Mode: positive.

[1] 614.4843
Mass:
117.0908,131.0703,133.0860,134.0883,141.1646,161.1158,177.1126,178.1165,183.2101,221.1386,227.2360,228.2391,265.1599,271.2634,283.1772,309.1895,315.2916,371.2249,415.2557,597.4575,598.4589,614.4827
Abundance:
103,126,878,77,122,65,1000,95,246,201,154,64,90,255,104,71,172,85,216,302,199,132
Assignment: Tentatively CCCCCCCCCCCCCOCCOCCOCCOCCOCCOCCOCCOCCOCCO or a related isomer (C31H64O10, [M+NH4]+). (p = 0.51). RT 9.1 min.
Fragment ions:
  m/z 614.4827 C31H68NO10+ (precursor)
  m/z 598.4589 C30H64NO10+ loss of CH4
  m/z 597.4575 C31H65O10+ loss of NH3
  m/z 415.2557 C18H39O10+ loss of C13H29N
  m/z 371.2249 C16H35O9+
  m/z 309.1895 C14H29O7+
  m/z 271.2634 C17H35O2+
  m/z 265.1599 C19H21O+
  m/z 227.2360 C15H31O+
  m/z 221.1386 C10H21O5+
  m/z 183.2101 C13H27+
  m/z 161.1158 C8H17O3+
  m/z 141.1646 C10H21+
  m/z 131.0703 C6H11O3+
  m/z 117.0908 C6H13O2+
Possible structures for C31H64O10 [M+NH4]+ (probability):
  CCCCCCCCCCCCCOCCOCCOCCOCCOCCOCCOCCOCCOCCO 0.37
  CC(C)CCCCCCCCCCOCCOCCOCCOCCOCCOCCOCCOCCOCCO 0.06
  CCCCCCCCCCC(C)COCCOCCOCCOCCOCCOCCOCCOCCOCCO 0.04
  something else 0.53

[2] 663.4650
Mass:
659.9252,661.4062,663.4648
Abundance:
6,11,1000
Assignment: Tentative composition C33H68NaO11+. Another ion of the same compound would help confirm this. RT 9.1 min.

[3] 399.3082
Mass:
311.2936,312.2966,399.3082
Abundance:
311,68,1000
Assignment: Tentatively 2-[2-[2-(2-tridecan-7-yloxyethoxy)ethoxy]ethoxy]ethanol, CCCCCCC(CCCCCC)OCCOCCOCCOCCO or a related isomer (C21H44O5, [M+Na]+). Class: Organooxygen compounds. Another ion of the same compound would help confirm this. (p = 0.52). RT 9.3 min.
Fragment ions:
  m/z 399.3082 C21H44NaO5+ (precursor)
  m/z 311.2936 C20H39O2+ loss of CH5NaO3

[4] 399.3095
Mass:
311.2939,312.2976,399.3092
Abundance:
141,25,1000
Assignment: Tentatively 2-[2-[2-(2-tridecan-7-yloxyethoxy)ethoxy]ethoxy]ethanol, CCCCCCC(CCCCCC)OCCOCCOCCOCCO or a related isomer (C21H44O5, [M+Na]+). Another ion of the same compound would help confirm this. (p = 0.51). RT 9.3 min.
Fragment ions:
  m/z 399.3092 C21H44NaO5+ (precursor)
  m/z 311.2939 C20H39O2+ loss of CH5NaO3

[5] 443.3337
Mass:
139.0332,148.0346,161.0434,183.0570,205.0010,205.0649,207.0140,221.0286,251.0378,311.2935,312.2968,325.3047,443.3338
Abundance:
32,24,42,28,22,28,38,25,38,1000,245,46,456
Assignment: C23H48NaO6+; most likely C23H48O6 as [M+Na]+. No structure assigned. Class: Organooxygen compounds. Another ion of the same compound would help confirm this. (p = 0.81). RT 9.4 min.
Fragment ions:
  m/z 443.3338 C23H48NaO6+ (precursor)
  m/z 311.2935 C20H39O2+ loss of C3H9NaO4

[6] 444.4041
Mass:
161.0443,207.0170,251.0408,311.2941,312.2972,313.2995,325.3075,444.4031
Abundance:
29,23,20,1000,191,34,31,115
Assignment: Tentative composition C26H54NO4+. (p = 0.68). RT 9.4 min.
Fragment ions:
  m/z 444.4031 C26H54NO4+ (precursor)
  m/z 311.2941 C20H39O2+ loss of C6H15NO2
Possible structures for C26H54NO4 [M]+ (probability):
  CCCCCCCCCCCCCCCCCC(=O)OCC[N+](C)(C)CCOCCO (in silico) 0.11
  something else 0.89

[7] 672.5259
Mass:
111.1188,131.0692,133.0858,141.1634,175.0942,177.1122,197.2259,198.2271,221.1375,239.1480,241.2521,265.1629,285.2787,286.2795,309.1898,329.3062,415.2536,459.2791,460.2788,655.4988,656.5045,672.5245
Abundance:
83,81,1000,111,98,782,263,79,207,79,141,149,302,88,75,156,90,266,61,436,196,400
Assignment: Tentatively CCCCCCCCCCCCCCOCCOCCOCCOCCOCCOCCOCCOCCOCCOCCO or a related isomer (C34H70O11, [M+NH4]+). Class: Organooxygen compounds. (p = 0.51). RT 9.6 min.
Fragment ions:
  m/z 672.5245 C34H74NO11+ (precursor)
  m/z 655.4988 C34H71O11+ loss of NH3
  m/z 460.2788 C19H42NO11+
  m/z 459.2791 C20H43O11+
  m/z 415.2536 C18H39O10+
  m/z 329.3062 C20H41O3+
  m/z 309.1898 C14H29O7+
  m/z 285.2787 C18H37O2+
  m/z 265.1629 C12H25O6+
  m/z 241.2521 C16H33O+
  m/z 239.1480 C10H23O6+
  m/z 221.1375 C10H21O5+
  m/z 197.2259 C14H29+
  m/z 141.1634 C10H21+
  m/z 131.0692 C6H11O3+
Possible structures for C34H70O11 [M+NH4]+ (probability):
  CCCCCCCCCCCCCCOCCOCCOCCOCCOCCOCCOCCOCCOCCOCCO 0.51
  something else 0.49

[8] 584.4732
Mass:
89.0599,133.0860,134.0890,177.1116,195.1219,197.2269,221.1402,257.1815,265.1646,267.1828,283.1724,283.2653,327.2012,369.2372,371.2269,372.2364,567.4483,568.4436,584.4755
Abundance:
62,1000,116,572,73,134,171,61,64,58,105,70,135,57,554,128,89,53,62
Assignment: Tentative composition C30H66NO9+. Class: Organooxygen compounds. (p = 0.66). RT 9.6 min.
Fragment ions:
  m/z 584.4755 C30H66NO9+ (precursor)
  m/z 568.4436 C29H62NO9+ loss of CH4
  m/z 567.4483 C30H63O9+ loss of NH3
  m/z 371.2269 C16H35O9+
  m/z 327.2012 C14H31O8+
  m/z 283.2653 C18H35O2+
  m/z 265.1646 C12H25O6+
  m/z 221.1402 C10H21O5+
  m/z 197.2269 C14H29+
  m/z 195.1219 C8H19O5+
  m/z 89.0599 C4H9O2+
Possible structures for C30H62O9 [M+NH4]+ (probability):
  CCCCCCCCCCCCCCOCCOCCOCCOCCOCCOCCOCCOCCO 0.47
  something else 0.53

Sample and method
Source given for the study: Homo sapiens
Mass spectrometer: maXis
Preparation in this study: Dust extracts analysed by reversed-phase LC on a Bruker maXis QTOF, positive mode data-dependent MS/MS, m/z 50-2000, 16 min gradient.
Material: child mattress dust
Health: no asthma
Title: Mattress Dust
